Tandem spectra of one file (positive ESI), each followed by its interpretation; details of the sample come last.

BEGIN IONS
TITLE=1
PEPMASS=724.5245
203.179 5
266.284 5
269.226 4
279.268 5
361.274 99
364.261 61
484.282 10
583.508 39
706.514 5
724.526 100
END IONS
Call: Tentatively the lipid PE O-36:5 (C41H74NO7P, [M+H]+). RT = 405 s.
Fragment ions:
  203.179 = C15H23+
  266.284 = C18H36N+
  269.226 = C20H29+
  279.268 = C19H35O+
  361.274 = C23H37O3+
  364.261 = C18H39NO4P+
  484.282 = C25H43NO6P+
  583.508 = C39H67O3+
  706.514 = C41H73NO6P+
  724.526 = C41H75NO7P+ (precursor)

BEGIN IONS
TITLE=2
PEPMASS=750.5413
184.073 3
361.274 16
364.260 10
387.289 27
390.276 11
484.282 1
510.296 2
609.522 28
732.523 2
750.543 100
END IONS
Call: Composition C43H77NO7P+; not identified further. RT = 408 s.
Fragment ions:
  184.073 = C5H15NO4P+
  361.274 = C23H37O3+
  364.260 = C18H39NO4P+
  387.289 = C25H39O3+
  390.276 = C20H41NO4P+
  484.282 = C25H43NO6P+
  510.296 = C27H45NO6P+
  750.543 = C43H77NO7P+ (precursor)

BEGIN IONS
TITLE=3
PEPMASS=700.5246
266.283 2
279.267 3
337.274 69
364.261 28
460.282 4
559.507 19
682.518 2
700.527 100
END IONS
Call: Tentatively the lipid PE O-34:3 (C39H74NO7P, [M+H]+). RT = 411 s.
Fragment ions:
  337.274 = C21H37O3+
  364.261 = C18H39NO4P+
  460.282 = C23H43NO6P+
  559.507 = C37H67O3+
  700.527 = C39H75NO7P+ (precursor)

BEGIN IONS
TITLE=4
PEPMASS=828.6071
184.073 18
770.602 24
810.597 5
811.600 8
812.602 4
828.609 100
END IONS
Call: Tentatively the lipid PC 38:3;O (C46H86NO9P, [M+H]+). RT = 419 s.
Fragment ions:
  184.073 = C5H15NO4P+
  770.602 = C44H85NO7P+
  810.597 = C46H85NO8P+
  828.609 = C46H87NO9P+ (precursor)

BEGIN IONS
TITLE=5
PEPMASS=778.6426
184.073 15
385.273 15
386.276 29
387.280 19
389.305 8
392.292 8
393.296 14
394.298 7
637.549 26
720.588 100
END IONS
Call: Likely the lipid SM 37:1;O3 (C42H85N2O7P, [M+NH4]+). This scan alone may not settle the call. RT = 434 s.
Fragment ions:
  386.276 = C16H41N3O5P+
  720.588 = C40H83NO7P+

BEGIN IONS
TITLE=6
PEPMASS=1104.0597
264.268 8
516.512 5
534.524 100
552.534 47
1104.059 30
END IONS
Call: Tentative composition C70H139N2O6+. Much of the strong signal is not assigned to this ion. RT = 438 s

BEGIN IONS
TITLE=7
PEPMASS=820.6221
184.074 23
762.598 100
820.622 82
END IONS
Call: Likely the lipid PC O-40:6 (C48H86NO7P, [M+H]+). RT = 445 s.
Fragment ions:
  184.074 = C5H15NO4P+
  762.598 = C46H83O6P+•
  820.622 = C48H87NO7P+ (precursor)

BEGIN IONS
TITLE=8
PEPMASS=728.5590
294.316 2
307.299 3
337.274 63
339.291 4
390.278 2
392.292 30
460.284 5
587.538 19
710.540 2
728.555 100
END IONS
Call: Tentatively the lipid PE O-36:3 (C41H78NO7P, [M+H]+). RT = 446 s.
Fragment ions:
  307.299 = C21H39O+
  337.274 = C21H37O3+
  339.291 = C21H39O3+
  392.292 = C20H43NO4P+
  460.284 = C23H43NO6P+
  587.538 = C39H71O3+
  728.555 = C41H79NO7P+ (precursor)

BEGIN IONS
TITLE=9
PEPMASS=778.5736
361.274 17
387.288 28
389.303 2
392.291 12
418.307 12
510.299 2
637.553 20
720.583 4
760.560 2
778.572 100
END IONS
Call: Tentatively the lipid PE O-40:6 (C45H80NO7P, [M+H]+). RT = 447 s.
Fragment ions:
  361.274 = C23H37O3+
  387.288 = C25H39O3+
  392.291 = C20H43NO4P+
  418.307 = C22H45NO4P+
  510.299 = C27H45NO6P+
  760.560 = C45H79NO6P+
  778.572 = C45H81NO7P+ (precursor)

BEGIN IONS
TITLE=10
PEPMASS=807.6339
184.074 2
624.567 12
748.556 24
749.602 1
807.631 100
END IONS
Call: Composition C45H89N2NaO6P+; not identified further. RT = 449 s

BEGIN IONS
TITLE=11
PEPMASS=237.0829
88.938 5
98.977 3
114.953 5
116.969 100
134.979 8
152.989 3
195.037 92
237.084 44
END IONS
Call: Likely calcium adduct ion: CaC8H21O3S+. RT = 456 s

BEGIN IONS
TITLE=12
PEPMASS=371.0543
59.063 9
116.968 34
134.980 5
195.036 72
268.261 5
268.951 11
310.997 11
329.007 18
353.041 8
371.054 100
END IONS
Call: Likely metal adduct ion. RT = 457 s

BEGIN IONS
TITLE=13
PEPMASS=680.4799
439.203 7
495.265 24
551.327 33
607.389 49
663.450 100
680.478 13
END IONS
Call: Composition C42H67NO4P+; not identified further. RT = 462 s.
Fragment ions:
  439.203 = C26H32O4P+
  495.265 = C30H40O4P+
  551.327 = C34H48O4P+
  607.389 = C38H56O4P+
  680.478 = C42H67NO4P+ (precursor)

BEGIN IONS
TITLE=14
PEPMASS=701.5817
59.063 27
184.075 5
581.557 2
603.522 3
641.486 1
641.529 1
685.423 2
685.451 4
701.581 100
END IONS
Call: Tentative composition C43H77N2O5+. Another ion of the same compound would help confirm this. RT = 464 s

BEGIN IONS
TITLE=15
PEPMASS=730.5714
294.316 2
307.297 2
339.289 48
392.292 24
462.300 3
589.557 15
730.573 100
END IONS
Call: Tentatively the lipid PE O-36:2 (C41H80NO7P, [M+H]+). RT = 470 s.
Fragment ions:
  339.289 = C21H39O3+
  392.292 = C20H43NO4P+
  462.300 = C23H45NO6P+
  589.557 = C39H73O3+
  730.573 = C41H81NO7P+ (precursor)

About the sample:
Organism or sample type: Homo sapiens
Run details: method: positive mode QTOF; clinical group: healthy control; material: fasted plasma
Title: Metabolomics Workbench ST000664 - GNPS - Nutritional Psychiatric Illness Studies
Repository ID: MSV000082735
